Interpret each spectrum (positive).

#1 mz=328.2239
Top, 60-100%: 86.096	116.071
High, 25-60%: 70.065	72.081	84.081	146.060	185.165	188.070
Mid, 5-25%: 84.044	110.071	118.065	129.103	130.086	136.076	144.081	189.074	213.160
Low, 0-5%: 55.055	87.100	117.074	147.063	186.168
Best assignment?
[M+H]+ of C16H29N3O4; a weak lead is Leu-Val-Pro, CC(C)CC(N)C(=O)NC(C(=O)N1CCCC1C(=O)O)C(C)C or something close to it. Likely class: Carboxylic acids and derivatives. RT 102 s.
Annotated peaks: 55.055 C4H7+ | 70.065 C4H8N+ | 72.081 C4H10N+ | 84.044 C4H6NO+ | 84.081 C5H10N+ | 86.096 C5H12N+ | 110.071 C5H8N3+ | 116.071 C5H10NO2+ | 118.065 C8H8N+ | 129.103 C6H13N2O+ | 136.076 C8H10NO+ | 144.081 C10H10N+ | 146.060 C9H8NO+ | 185.165 C10H21N2O+ | 213.160 C11H21N2O2+
Possible structures for C16H29N3O4 [M+H]+ (probability): Ile-Val-Pro, CCC(C)C(N)C(=O)NC(C(=O)N1CCCC1C(=O)O)C(C)C 0.10 | Val-Ile-Pro, CCC(C)C(NC(=O)C(N)C(C)C)C(=O)N1CCCC1C(=O)O 0.08 | Leu-Val-Pro, CC(C)CC(N)C(=O)NC(C(=O)N1CCCC1C(=O)O)C(C)C 0.06 | Val-Leu-Pro, CC(C)CC(NC(=O)C(N)C(C)C)C(=O)N1CCCC1C(=O)O 0.04 | not listed 0.72

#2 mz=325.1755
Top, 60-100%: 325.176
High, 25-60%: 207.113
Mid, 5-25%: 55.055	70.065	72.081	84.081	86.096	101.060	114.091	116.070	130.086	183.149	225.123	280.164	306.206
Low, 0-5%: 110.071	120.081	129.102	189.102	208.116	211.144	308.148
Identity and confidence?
Best ion formula, uncertain: C16H25N2O5+. The call may need more than this one scan. RT 104 s.
Annotated peaks: 55.055 C4H7+ | 70.065 C4H8N+ | 72.081 C4H10N+ | 84.081 C5H10N+ | 86.096 C5H12N+ | 101.060 C5H9O2+ | 114.091 C6H12NO+ | 116.070 C5H10NO2+ | 120.081 C8H10N+ | 129.102 C6H13N2O+ | 183.149 C10H19N2O+ | 189.102 C11H13N2O+ | 207.113 C11H15N2O2+ | 211.144 C11H19N2O2+ | 225.123 C11H17N2O3+ | 308.148 C16H22NO5+ | 325.176 precursor

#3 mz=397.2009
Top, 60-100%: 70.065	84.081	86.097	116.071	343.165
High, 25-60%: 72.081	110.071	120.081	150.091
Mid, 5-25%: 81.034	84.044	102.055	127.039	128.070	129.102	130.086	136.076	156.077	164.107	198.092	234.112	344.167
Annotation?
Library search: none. No confident formula. Low-mass fragments fit 136.076 C8H10NO+, 120.081 C8H10N+, 116.071 C5H10NO2+, 102.055 C4H8NO2+, 86.097 C5H12N+, 84.081 C5H10N+, 84.044 C4H6NO+, 81.034 C5H5O+, 72.081 C4H10N+, 70.065 C4H8N+. Commonly read as 136.076 (tyrosine immonium), 120.081 (phenylalanine immonium), 86.097 (leucine or isoleucine immonium), though other structures fit. RT 104 s.

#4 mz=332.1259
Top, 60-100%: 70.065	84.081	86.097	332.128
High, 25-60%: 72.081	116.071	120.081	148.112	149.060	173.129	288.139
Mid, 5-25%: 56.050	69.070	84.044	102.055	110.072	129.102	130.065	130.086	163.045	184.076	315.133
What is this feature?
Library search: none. Tentative formulas, best first: C21H18NO3+ (84% of fragment height). Low-mass fragments fit 148.112 C10H14N+, 130.065 C9H8N+, 120.081 C8H10N+, 116.071 C5H10NO2+, 102.055 C4H8NO2+, 86.097 C5H12N+, 84.081 C5H10N+, 84.044 C4H6NO+, 72.081 C4H10N+, 70.065 C4H8N+, 69.070 C5H9+, 56.050 C3H6N+. Commonly read as 120.081 (phenylalanine immonium), 84.081 (lysine or pipecolate immonium), 70.065 (proline immonium), though other structures fit. RT 105 s.

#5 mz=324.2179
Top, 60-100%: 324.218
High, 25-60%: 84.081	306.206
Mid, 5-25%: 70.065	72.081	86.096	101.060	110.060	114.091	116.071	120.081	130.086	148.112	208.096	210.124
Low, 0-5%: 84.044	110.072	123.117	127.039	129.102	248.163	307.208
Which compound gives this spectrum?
Best ion formula, uncertain: C18H30NO4+. This scan alone may not settle the call. RT 106 s.
Annotated peaks: 70.065 C4H8N+ | 72.081 C4H10N+ | 84.044 C4H6NO+ | 84.081 C5H10N+ | 86.096 C5H12N+ | 101.060 C5H9O2+ | 110.060 C6H8NO+ | 114.091 C6H12NO+ | 116.071 C5H10NO2+ | 120.081 C8H10N+ | 123.117 C9H15+ | 127.039 C6H7O3+ | 148.112 C10H14N+ | 208.096 C11H14NO3+ | 210.124 C12H18O3+• | 248.163 C15H22NO2+ | 306.206 C18H28NO3+ | 324.218 precursor

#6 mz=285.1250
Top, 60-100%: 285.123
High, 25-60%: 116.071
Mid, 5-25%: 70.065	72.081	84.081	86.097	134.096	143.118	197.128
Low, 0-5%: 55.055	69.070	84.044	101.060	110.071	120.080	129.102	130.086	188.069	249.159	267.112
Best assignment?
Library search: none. Tentative formulas, best first: C13H21N2O3S+ (84% of fragment height). Low-mass fragments fit 134.096 C9H12N+, 120.080 C8H10N+, 116.071 C5H10NO2+, 86.097 C5H12N+, 84.081 C5H10N+, 72.081 C4H10N+, 70.065 C4H8N+, 55.055 C4H7+. Commonly read as 86.097 (leucine or isoleucine immonium), 84.081 (lysine or pipecolate immonium), 70.065 (proline immonium), though other structures fit. RT 106 s.

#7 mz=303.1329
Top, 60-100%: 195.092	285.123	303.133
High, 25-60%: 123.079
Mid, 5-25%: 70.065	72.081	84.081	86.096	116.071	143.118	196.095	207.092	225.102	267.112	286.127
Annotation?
[M+H]+ of C16H18N2O4; best candidate, uncertain: Aspergillspin B, OCC(O)C(O)CC(O)c1nccc2c1[nH]c1ccccc12. RT 107 s.
Annotated peaks: 70.065 C4H8N+ | 72.081 C4H10N+ | 84.081 C5H10N+ | 86.096 C5H12N+ | 116.071 C5H10NO2+ | 195.092 C13H11N2+ | 207.092 C14H11N2+ | 225.102 C14H13N2O+ | 267.112 C16H15N2O2+ | 285.123 C16H17N2O3+ | 303.133 precursor
Possible structures for C16H18N2O4 [M+H]+ (probability): Aspergillspin B, OCC(O)C(O)CC(O)c1nccc2c1[nH]c1ccccc12 0.60 | not listed 0.40

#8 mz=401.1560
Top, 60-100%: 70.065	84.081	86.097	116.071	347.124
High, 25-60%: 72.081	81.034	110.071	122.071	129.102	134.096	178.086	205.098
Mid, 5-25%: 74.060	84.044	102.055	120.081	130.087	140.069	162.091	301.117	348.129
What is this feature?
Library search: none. Tentative formulas, best first: C17H25N2O9+ (91% of fragment height). Precursor loses 3 H2O to 347.124. Low-mass fragments fit 134.096 C9H12N+, 120.081 C8H10N+, 116.071 C5H10NO2+, 102.055 C4H8NO2+, 86.097 C5H12N+, 84.081 C5H10N+, 84.044 C4H6NO+, 81.034 C5H5O+, 74.060 C3H8NO+, 72.081 C4H10N+, 70.065 C4H8N+. Commonly read as 86.097 (leucine or isoleucine immonium), 84.081 (lysine or pipecolate immonium), 84.044 (glutamate or glutamine fragment), though other structures fit. RT 107 s.

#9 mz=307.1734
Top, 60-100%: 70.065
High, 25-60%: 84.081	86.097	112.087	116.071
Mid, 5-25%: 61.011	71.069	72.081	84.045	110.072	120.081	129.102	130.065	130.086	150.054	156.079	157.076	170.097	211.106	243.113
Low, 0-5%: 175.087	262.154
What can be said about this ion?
Best ion formula, uncertain: C15H23N4O3+. RT 107 s.
Annotated peaks: 70.065 C4H8N+ | 72.081 C4H10N+ | 84.045 C4H6NO+ | 84.081 C5H10N+ | 86.097 C5H12N+ | 110.072 C5H8N3+ | 112.087 C5H10N3+ | 116.071 C5H10NO2+ | 120.081 C8H10N+ | 129.102 C6H13N2O+ | 130.065 C9H8N+ | 150.054 C8H8NO2+ | 157.076 C10H9N2+ | 170.097 C12H12N+ | 175.087 C10H11N2O+ | 243.113 C14H15N2O2+ | 262.154 C14H20N3O2+

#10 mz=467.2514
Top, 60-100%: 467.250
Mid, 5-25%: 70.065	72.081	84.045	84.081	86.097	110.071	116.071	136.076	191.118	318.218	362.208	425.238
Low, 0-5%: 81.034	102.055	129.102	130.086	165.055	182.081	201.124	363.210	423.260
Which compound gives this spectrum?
Best ion formula, uncertain: C22H35N4O7+. RT 108 s.
Annotated peaks: 70.065 C4H8N+ | 72.081 C4H10N+ | 81.034 C5H5O+ | 84.045 C4H6NO+ | 84.081 C5H10N+ | 86.097 C5H12N+ | 102.055 C4H8NO2+ | 110.071 C5H8N3+ | 116.071 C5H10NO2+ | 129.102 C6H13N2O+ | 136.076 C8H10NO+ | 165.055 C9H9O3+ | 182.081 C9H12NO3+ | 191.118 C11H15N2O+ | 201.124 C9H17N2O3+ | 318.218 C18H28N3O2+ | 362.208 C19H28N3O4+ | 423.260 C21H35N4O5+ | 425.238 C20H33N4O6+ | 467.250 precursor

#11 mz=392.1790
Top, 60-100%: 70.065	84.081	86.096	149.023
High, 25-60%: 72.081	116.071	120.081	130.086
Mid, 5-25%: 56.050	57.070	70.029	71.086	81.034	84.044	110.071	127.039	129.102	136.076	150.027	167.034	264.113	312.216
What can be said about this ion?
[M+H]+ of C19H25N3O6; a weak lead is Phe-Glu-Pro, NC(Cc1ccccc1)C(=O)NC(CCC(=O)O)C(=O)N1CCCC1C(=O)O or something close to it. Likely class: Carboxylic acids and derivatives. RT 108 s.
Annotated peaks: 56.050 C3H6N+ | 57.070 C4H9+ | 70.029 C3H4NO+ | 70.065 C4H8N+ | 71.086 C5H11+ | 72.081 C4H10N+ | 81.034 C5H5O+ | 84.044 C4H6NO+ | 84.081 C5H10N+ | 86.096 C5H12N+ | 110.071 C5H8N3+ | 116.071 C5H10NO2+ | 120.081 C8H10N+ | 127.039 C6H7O3+ | 129.102 C6H13N2O+ | 136.076 C8H10NO+ | 149.023 C8H5O3+ | 167.034 C8H7O4+ | 264.113 C16H14N3O+
Possible structures for C19H25N3O6 [M+H]+ (probability): Phe-Glu-Pro, NC(Cc1ccccc1)C(=O)NC(CCC(=O)O)C(=O)N1CCCC1C(=O)O 0.18 | Glu-Phe-Pro, NC(CCC(=O)O)C(=O)NC(Cc1ccccc1)C(=O)N1CCCC1C(=O)O 0.03 | not listed 0.79

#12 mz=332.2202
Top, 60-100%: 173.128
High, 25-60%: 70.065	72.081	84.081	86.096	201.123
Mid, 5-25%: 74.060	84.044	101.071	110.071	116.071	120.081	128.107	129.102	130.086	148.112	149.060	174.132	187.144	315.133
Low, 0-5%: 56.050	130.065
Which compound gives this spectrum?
Likely formula C15H29N3O5 ([M+H]+, ion C15H30N3O5+). Likely class: Carboxylic acids and derivatives. RT 108 s.
Annotated peaks: 56.050 C3H6N+ | 70.065 C4H8N+ | 72.081 C4H10N+ | 74.060 C3H8NO+ | 84.044 C4H6NO+ | 84.081 C5H10N+ | 86.096 C5H12N+ | 101.071 C4H9N2O+ | 110.071 C5H8N3+ | 116.071 C5H10NO2+ | 120.081 C8H10N+ | 128.107 C7H14NO+ | 129.102 C6H13N2O+ | 130.065 C9H8N+ | 148.112 C10H14N+ | 149.060 C9H9O2+ | 173.128 C8H17N2O2+ | 187.144 C9H19N2O2+ | 201.123 C9H17N2O3+
Possible structures for C15H29N3O5 [M+H]+ (probability): Ser-Ile-Ile, CCC(C)C(NC(=O)C(NC(=O)C(N)CO)C(C)CC)C(=O)O 0.06 | Ser-Leu-Leu, CC(C)CC(NC(=O)C(CC(C)C)NC(=O)C(N)CO)C(=O)O 0.05 | Ser-Leu-Ile, CCC(C)C(NC(=O)C(CC(C)C)NC(=O)C(N)CO)C(=O)O 0.04 | not listed 0.85

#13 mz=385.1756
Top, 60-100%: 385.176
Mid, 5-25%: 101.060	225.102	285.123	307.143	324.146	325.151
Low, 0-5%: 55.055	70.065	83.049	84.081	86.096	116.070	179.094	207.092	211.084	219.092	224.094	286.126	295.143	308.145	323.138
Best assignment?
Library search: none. No confident formula. Low-mass fragments fit 116.070 C5H10NO2+, 86.096 C5H12N+, 84.081 C5H10N+, 70.065 C4H8N+, 55.055 C4H7+. Commonly read as 84.081 (lysine or pipecolate immonium), though other structures fit. RT 110 s.

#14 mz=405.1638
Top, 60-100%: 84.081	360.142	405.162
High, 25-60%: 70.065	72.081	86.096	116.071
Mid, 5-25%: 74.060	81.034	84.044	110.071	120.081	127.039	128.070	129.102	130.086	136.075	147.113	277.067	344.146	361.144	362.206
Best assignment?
Best ion formula, uncertain: C18H26N2NaO7+. This ion alone may not settle the call. RT 111 s.
Annotated peaks: 70.065 C4H8N+ | 72.081 C4H10N+ | 74.060 C3H8NO+ | 81.034 C5H5O+ | 84.044 C4H6NO+ | 84.081 C5H10N+ | 86.096 C5H12N+ | 116.071 C5H10NO2+ | 120.081 C8H10N+ | 127.039 C6H7O3+ | 128.070 C6H10NO2+ | 129.102 C6H13N2O+ | 136.075 C8H10NO+ | 147.113 C6H15N2O2+ | 277.067 C12H14NaO6+ | 344.146 C17H23NNaO5+ | 360.142 C17H23NNaO6+ | 405.162 precursor

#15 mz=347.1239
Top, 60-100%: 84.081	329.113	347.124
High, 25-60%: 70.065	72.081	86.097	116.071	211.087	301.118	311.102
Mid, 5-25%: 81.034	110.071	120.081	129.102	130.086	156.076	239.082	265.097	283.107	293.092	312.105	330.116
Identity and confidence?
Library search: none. Tentative formulas, best first: C17H19N2O6+ (86% of fragment height). If right, neutral C17H18N2O6, [M+H]+. If C17H19N2O6+: fragment formulas: 329.113 C17H17N2O5+, 311.102 C17H15N2O4+, 301.118 C16H17N2O4+, 293.092 C17H13N2O3+, 283.107 C16H15N2O3+, 265.097 C16H13N2O2+, 239.082 C14H11N2O2+, 211.087 C13H11N2O+, 129.102 C6H13N2O+, 120.081 C8H10N+, 116.071 C5H10NO2+, 86.097 C5H12N+, 84.081 C5H10N+, 81.034 C5H5O+, 72.081 C4H10N+, 70.065 C4H8N+. Precursor loses H2O to 329.113, 2 H2O to 311.102, CH2O2 to 301.118, 3 H2O to 293.092. RT 112 s.

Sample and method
Organism or sample type: Mus musculus
Instrument: Q Exactive
Study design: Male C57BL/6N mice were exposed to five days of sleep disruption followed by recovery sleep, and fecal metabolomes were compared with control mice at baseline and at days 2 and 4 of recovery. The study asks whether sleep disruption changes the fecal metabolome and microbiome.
Sample: strain: C57BL/6N; method: C18 UHPLC, Q Exactive, positive mode; material: feces
Dataset: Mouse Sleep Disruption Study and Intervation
Tags: Sleep Disruption
